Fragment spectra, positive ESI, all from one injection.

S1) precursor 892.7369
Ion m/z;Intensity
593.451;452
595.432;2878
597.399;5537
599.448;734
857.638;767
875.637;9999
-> Best ion formula, uncertain: C57H98NO6+. A better scan would help confirm this. Some main peaks are unassigned, so the spectrum may be mixed. Observed at 25.9 min.

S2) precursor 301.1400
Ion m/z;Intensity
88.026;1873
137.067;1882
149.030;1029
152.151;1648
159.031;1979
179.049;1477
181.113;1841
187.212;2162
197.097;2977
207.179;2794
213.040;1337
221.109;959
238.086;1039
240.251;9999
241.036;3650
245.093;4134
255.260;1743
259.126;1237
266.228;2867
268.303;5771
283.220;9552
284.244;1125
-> Best ion formula, uncertain: C16H22NaO4+. A better scan would help confirm this. Some main peaks are unassigned, so the spectrum may be mixed. Observed at 25.8 min.

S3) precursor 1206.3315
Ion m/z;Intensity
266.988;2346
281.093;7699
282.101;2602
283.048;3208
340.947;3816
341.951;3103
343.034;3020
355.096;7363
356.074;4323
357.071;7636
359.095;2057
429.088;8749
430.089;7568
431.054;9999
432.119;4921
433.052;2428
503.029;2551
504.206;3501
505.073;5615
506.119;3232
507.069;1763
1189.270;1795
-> Likely siloxane background ion. A better scan would help confirm this. Observed at 25.7 min.

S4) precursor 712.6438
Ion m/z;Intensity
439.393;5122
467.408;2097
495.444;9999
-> Best ion formula, uncertain: C43H86NO6+. A better scan would help confirm this. Observed at 25.8 min.

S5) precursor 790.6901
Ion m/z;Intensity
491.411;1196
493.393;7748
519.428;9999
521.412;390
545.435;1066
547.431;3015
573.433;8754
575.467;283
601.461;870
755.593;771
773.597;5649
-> Best ion formula, uncertain: C49H92NO6+. Observed at 25.9 min.

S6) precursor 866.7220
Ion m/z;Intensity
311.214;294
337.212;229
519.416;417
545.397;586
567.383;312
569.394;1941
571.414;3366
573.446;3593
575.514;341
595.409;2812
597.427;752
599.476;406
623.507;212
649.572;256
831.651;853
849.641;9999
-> Best ion formula, uncertain: C55H96NO6+. Some main peaks are unassigned, so the spectrum may be mixed. Observed at 25.9 min.

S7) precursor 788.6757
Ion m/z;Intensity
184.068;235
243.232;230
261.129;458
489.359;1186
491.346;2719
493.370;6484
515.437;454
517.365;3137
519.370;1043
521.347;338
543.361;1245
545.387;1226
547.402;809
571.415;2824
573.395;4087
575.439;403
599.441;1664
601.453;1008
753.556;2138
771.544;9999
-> Best ion formula, uncertain: C49H90NO6+. Some main peaks are unassigned, so the spectrum may be mixed. Observed at 25.6 min.

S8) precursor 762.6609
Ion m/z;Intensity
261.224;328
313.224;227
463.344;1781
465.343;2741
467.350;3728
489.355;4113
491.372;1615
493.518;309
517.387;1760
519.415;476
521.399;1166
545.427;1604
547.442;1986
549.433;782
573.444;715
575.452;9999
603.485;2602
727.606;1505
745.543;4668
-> Ion formula C47H88NO6+; adduct and structure open. A better scan would help confirm this. Observed at 25.6 min.

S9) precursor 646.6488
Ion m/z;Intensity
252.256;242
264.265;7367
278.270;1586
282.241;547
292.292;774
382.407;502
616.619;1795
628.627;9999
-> Ion formula C43H84NO2+; adduct and structure open. A better scan would help confirm this. Some main peaks are unassigned, so the spectrum may be mixed. Observed at 25.6 min.

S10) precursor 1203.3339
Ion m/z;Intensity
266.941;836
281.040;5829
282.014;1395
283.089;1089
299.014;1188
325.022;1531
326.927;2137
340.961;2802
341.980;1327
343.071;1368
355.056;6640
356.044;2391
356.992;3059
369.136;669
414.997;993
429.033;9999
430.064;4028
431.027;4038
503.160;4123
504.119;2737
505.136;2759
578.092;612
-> Likely siloxane background ion. A better scan would help confirm this. Observed at 25.7 min.

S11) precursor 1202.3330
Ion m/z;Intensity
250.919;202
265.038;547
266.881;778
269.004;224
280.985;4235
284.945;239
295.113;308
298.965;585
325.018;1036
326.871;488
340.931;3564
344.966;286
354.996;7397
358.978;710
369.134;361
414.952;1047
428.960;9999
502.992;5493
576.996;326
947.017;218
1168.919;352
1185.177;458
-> Likely siloxane background ion. A better scan would help confirm this. Observed at 25.7 min.

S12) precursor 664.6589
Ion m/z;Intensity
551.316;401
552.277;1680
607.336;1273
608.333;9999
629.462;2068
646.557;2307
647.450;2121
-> Ion formula C43H86NO3+; adduct and structure open. A better scan would help confirm this. Some main peaks are unassigned, so the spectrum may be mixed. Observed at 25.7 min.

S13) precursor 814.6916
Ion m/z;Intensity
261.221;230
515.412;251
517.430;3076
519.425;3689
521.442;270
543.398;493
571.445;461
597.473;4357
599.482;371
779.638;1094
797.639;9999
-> Ion formula C51H92NO6+; adduct and structure open. A better scan would help confirm this. Observed at 25.6 min.

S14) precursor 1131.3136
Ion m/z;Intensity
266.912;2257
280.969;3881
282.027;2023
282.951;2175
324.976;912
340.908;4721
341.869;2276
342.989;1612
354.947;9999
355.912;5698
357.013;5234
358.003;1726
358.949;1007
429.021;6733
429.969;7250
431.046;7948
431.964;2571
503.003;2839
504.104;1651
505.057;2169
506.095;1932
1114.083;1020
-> Best ion formula, uncertain: C50H60NaO28+. Observed at 25.5 min.
Peaks:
  340.908 CH2NaO19+
  358.003 C9H10O15+•

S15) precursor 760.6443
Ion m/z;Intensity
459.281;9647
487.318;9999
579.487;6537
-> Ion formula C47H86NO6+; adduct and structure open. A better scan would help confirm this. Some main peaks are unassigned, so the spectrum may be mixed. Observed at 25.8 min.

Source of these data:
Source: Homo sapiens
Acquired on: LTQ Velos ETD
Sample: clinical group: undiagnosed disease network participant (proband or relative); method: LC-MS/MS lipidomics positive mode; material: blood plasma
Dataset: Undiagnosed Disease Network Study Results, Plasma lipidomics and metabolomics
